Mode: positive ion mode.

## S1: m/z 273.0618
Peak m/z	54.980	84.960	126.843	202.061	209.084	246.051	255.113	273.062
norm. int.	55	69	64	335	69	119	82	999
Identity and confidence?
Ion formula probably C12H9N4O4+. A better scan would help confirm this. (p = 0.73). It comes off at 2.4 min.
Possible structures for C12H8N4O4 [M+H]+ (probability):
  5-methyl-[1,3]benzodioxolo[5,6-g]pteridine-7,9-dione, Cn1c2nc(=O)[nH]c(=O)c-2nc2cc3c(cc21)OCO3: 0.10
  something else: 0.90
Annotated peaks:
  m/z 273.062 C12H9N4O4+ precursor
  m/z 246.051 C11H8N3O4+ loss of HCN
  m/z 202.061 C10H8N3O2+ loss of C2HNO2

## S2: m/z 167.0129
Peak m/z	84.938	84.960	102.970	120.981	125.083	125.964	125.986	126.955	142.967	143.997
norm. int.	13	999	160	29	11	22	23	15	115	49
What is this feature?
Likely inorganic or metal-containing ion. (p = 0.80). It comes off at 2.1 min.

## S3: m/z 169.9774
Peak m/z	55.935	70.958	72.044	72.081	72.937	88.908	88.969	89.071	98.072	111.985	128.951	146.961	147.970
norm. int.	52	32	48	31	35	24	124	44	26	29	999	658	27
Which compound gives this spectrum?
Likely inorganic or metal-containing ion. (p = 0.80). It comes off at 2.5 min.

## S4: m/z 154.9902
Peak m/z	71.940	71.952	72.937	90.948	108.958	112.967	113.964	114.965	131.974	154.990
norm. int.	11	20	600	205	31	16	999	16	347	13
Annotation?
Likely inorganic or metal-containing ion. (p = 0.80). It comes off at 2.2 min.

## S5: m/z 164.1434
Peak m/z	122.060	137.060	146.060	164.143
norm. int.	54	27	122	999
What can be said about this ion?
Ion formula probably C11H18N+. A better scan would help confirm this. It comes off at 1.3 min.

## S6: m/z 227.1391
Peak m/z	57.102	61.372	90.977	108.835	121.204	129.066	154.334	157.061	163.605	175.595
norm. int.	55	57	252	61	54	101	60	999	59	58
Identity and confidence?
Likely formula C11H18N2O3 ([M+H]+, ion C11H19N2O3+). A better scan would help confirm this. (p = 0.91). It comes off at 1.9 min.
Possible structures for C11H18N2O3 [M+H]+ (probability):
  pentobarbital, CCCC(C)C1(CC)C(=O)NC(=O)NC1=O: 0.37
  5-ethyl-5-pentan-3-yl-1,3-diazinane-2,4,6-trione, CCC(CC)C1(CC)C(=O)NC(=O)NC1=O: 0.08
  Amobarbital, CCC1(CCC(C)C)C(=O)N=C(O)NC1=O: 0.07
  something else: 0.48
Annotated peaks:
  m/z 157.061 C6H9N2O3+ loss of C5H10
  m/z 129.066 C5H9N2O2+ loss of C6H10O

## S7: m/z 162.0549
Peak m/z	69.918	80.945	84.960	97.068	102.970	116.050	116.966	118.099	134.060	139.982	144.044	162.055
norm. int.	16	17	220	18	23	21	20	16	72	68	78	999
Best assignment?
Ion formula probably C9H8NO2+. It comes off at 1.6 min.

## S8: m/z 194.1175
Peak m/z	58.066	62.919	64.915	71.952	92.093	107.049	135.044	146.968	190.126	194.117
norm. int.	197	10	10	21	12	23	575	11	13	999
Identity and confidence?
[M]+ of C11H16NO2; best candidate, uncertain: (4-carboxyphenyl)methyl-trimethylazanium, C[N+](C)(C)Cc1ccc(C(=O)O)cc1. (p = 0.58). It comes off at 1.8 min.
Possible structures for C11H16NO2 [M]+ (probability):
  (4-carboxyphenyl)methyl-trimethylazanium, C[N+](C)(C)Cc1ccc(C(=O)O)cc1: 0.58
  (3-carboxyphenyl)methyl-trimethylazanium, C[N+](C)(C)Cc1cccc(C(=O)O)c1: 0.06
  something else: 0.36
Annotated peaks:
  m/z 194.117 C11H16NO2+ precursor
  m/z 135.044 C8H7O2+ loss of C3H9N
  m/z 107.049 C7H7O+ loss of C4H9NO
  m/z 58.066 C3H8N+

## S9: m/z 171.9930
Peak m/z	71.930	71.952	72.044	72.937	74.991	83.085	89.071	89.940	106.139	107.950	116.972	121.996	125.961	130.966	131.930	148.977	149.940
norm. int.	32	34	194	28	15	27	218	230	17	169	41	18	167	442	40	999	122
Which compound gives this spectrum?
Likely inorganic or metal-containing ion. (p = 0.80). It comes off at 1.7 min.

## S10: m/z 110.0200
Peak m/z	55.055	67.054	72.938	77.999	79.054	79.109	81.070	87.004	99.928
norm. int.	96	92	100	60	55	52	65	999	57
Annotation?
Likely magnesium adduct ion: MgC2H4N3O+. A better scan would help confirm this. (p = 0.90). It comes off at 2.3 min.

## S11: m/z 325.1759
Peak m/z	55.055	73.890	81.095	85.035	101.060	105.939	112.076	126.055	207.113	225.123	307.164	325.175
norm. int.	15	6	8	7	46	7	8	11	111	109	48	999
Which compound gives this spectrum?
Ion formula probably C16H25N2O5+. A better scan would help confirm this. (p = 0.78). It comes off at 2.4 min.
Annotated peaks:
  m/z 325.175 C16H25N2O5+ precursor
  m/z 225.123 C11H17N2O3+
  m/z 207.113 C11H15N2O2+
  m/z 126.055 C6H8NO2+
  m/z 112.076 C6H10NO+
  m/z 101.060 C5H9O2+
  m/z 55.055 C4H7+

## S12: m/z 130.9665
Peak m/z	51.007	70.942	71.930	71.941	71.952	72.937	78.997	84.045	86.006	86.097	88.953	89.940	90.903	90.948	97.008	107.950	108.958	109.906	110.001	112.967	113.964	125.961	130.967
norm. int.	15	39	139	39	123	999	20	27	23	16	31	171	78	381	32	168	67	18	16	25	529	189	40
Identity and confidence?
Likely inorganic or metal-containing ion. (p = 0.80). It comes off at 2.3 min.

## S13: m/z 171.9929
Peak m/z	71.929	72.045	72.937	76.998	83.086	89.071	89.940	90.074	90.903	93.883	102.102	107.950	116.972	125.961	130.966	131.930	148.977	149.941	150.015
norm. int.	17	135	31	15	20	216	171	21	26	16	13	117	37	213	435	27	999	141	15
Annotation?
Likely inorganic or metal-containing ion. (p = 0.80). It comes off at 1.3 min.

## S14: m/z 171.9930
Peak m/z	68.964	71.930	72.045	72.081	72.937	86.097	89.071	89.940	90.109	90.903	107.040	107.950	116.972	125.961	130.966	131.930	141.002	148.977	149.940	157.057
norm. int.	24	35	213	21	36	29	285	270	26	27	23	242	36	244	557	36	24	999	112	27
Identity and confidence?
Likely inorganic or metal-containing ion. (p = 0.80). It comes off at 2.4 min.

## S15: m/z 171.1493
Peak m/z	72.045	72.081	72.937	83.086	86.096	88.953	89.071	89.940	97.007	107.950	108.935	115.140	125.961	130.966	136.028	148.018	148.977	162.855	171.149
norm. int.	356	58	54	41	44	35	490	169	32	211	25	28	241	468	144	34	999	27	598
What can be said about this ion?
Ion formula probably C9H19N2O+. Much of the strong signal is not assigned to this ion. It comes off at 2.2 min.

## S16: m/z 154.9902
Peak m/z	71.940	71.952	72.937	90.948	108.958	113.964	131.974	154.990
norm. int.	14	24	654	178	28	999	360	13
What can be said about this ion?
Likely inorganic or metal-containing ion. (p = 0.80). It comes off at 1.4 min.

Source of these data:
Organism: Rattus
Mass spectrometer: Q Exactive
Preparation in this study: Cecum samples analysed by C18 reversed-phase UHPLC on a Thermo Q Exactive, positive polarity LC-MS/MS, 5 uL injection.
Material: cecum
Method: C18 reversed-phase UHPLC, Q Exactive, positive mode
Project: SEED - Rat Cecum
